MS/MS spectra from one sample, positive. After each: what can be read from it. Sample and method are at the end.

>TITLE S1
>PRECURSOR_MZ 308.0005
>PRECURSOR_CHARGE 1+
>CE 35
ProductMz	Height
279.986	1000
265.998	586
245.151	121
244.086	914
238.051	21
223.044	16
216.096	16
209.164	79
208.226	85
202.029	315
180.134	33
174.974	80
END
Reads as inorganic or metal-containing ion. This scan alone may not settle the call. It comes off at 4.6 min.

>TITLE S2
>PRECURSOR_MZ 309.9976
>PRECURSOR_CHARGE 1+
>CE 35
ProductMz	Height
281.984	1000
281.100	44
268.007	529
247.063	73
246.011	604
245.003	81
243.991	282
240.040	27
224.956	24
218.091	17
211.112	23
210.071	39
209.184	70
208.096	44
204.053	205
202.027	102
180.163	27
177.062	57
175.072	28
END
Reads as inorganic or metal-containing ion. This scan alone may not settle the call. It comes off at 4.5 min.

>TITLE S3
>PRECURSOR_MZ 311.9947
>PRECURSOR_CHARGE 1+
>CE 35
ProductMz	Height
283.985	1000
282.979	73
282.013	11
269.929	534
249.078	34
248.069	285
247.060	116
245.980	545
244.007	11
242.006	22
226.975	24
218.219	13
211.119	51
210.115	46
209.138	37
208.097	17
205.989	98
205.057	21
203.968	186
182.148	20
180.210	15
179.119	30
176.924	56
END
Reads as inorganic or metal-containing ion. This scan alone may not settle the call. It comes off at 4.7 min.

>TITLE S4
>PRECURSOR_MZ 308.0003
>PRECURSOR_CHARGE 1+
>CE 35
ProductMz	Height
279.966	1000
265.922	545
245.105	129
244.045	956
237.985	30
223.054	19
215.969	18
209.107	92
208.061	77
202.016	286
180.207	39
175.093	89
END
Reads as inorganic or metal-containing ion. It comes off at 4.6 min.

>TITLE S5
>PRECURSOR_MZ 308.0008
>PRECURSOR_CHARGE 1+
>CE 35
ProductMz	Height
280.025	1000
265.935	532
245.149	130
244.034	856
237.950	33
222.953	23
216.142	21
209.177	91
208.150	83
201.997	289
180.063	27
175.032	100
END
Reads as inorganic or metal-containing ion. This scan alone may not settle the call. It comes off at 4.5 min.

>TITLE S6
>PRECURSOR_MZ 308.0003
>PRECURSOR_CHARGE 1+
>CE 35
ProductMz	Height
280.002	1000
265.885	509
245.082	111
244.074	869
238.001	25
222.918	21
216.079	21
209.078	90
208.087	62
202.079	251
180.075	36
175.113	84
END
Reads as inorganic or metal-containing ion. This scan alone may not settle the call. It comes off at 4.4 min.

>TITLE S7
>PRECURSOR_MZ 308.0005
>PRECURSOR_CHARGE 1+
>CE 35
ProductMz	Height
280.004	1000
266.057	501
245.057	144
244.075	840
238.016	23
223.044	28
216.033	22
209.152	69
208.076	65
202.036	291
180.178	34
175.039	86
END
Reads as inorganic or metal-containing ion. This scan alone may not settle the call. It comes off at 4.6 min.

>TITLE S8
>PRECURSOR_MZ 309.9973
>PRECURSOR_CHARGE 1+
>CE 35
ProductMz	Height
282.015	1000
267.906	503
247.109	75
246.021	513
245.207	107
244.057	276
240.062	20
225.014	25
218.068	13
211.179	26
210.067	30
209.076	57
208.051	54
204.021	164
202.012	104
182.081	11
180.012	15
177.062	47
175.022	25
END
Reads as inorganic or metal-containing ion. This scan alone may not settle the call. It comes off at 4.4 min.

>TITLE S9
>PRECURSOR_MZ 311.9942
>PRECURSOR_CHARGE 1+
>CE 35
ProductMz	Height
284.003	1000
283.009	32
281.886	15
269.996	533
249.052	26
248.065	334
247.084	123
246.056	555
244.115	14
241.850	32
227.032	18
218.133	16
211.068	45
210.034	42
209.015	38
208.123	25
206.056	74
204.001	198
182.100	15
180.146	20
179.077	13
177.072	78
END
Reads as metal adduct ion. This scan alone may not settle the call. It comes off at 4.5 min.

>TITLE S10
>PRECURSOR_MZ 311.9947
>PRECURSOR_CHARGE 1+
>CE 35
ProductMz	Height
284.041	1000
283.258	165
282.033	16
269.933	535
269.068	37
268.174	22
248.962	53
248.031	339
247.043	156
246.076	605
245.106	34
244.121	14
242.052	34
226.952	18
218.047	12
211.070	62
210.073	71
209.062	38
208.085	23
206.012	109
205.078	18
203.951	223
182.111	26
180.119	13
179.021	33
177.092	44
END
Reads as metal adduct ion. This scan alone may not settle the call. It comes off at 4.5 min.

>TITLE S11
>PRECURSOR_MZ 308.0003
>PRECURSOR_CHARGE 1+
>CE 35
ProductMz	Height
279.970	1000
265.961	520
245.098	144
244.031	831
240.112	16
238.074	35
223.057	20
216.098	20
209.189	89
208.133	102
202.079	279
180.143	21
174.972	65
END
Reads as inorganic or metal-containing ion. This scan alone may not settle the call. It comes off at 4.4 min.

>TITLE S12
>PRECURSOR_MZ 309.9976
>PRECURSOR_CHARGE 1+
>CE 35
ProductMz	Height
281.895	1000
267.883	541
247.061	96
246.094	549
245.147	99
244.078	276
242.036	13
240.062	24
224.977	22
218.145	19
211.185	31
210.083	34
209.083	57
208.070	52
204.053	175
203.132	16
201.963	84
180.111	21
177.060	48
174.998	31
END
Reads as inorganic or metal-containing ion. This scan alone may not settle the call. It comes off at 4.5 min.

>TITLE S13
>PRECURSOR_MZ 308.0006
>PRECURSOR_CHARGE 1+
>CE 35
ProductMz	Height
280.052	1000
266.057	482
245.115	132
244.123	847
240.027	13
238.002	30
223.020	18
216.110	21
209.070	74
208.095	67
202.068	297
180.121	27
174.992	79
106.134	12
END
Reads as inorganic or metal-containing ion. This scan alone may not settle the call. It comes off at 4.5 min.

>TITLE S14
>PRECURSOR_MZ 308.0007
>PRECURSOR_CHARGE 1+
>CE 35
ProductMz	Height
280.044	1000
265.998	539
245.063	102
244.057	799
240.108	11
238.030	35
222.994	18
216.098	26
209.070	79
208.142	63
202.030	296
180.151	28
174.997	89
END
Reads as inorganic or metal-containing ion. This scan alone may not settle the call. It comes off at 4.7 min.

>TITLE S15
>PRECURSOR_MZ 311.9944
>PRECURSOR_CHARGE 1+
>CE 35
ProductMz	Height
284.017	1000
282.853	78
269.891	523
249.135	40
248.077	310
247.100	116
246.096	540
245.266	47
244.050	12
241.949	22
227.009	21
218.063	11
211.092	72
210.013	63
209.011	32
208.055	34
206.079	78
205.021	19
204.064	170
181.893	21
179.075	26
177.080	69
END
Reads as inorganic or metal-containing ion. This scan alone may not settle the call. It comes off at 4.6 min.

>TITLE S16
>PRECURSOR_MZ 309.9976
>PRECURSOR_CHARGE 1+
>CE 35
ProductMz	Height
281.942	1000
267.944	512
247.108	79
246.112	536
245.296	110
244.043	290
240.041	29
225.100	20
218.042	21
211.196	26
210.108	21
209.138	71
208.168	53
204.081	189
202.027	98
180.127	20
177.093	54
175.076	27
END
Reads as inorganic or metal-containing ion. This scan alone may not settle the call. It comes off at 4.7 min.

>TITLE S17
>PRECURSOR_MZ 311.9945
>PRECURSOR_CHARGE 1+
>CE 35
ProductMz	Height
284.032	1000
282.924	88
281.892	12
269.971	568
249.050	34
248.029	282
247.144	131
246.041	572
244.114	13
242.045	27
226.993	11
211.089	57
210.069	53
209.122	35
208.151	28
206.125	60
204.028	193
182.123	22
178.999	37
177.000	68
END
Reads as inorganic or metal-containing ion. This scan alone may not settle the call. It comes off at 4.6 min.

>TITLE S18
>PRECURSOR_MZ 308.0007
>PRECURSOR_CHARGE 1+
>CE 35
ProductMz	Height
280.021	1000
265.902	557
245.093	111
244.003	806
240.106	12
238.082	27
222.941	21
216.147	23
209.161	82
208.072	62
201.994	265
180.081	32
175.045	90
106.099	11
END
Reads as inorganic or metal-containing ion. This scan alone may not settle the call. It comes off at 4.5 min.

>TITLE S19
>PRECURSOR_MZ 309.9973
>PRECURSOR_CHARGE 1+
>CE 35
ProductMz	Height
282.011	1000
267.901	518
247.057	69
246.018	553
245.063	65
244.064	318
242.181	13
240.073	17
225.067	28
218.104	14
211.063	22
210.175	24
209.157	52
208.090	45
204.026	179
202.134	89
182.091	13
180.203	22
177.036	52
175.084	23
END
Reads as inorganic or metal-containing ion. This scan alone may not settle the call. It comes off at 4.4 min.

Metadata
Source given for the study: Brassica oleracea var. capitata
Instrument: LTQ-FT (Thermo Fisher Scientific)
Run details: tissue: leaf; organism: Brassica oleracea var. capitata; cultivar: YR Tenkuu
Study: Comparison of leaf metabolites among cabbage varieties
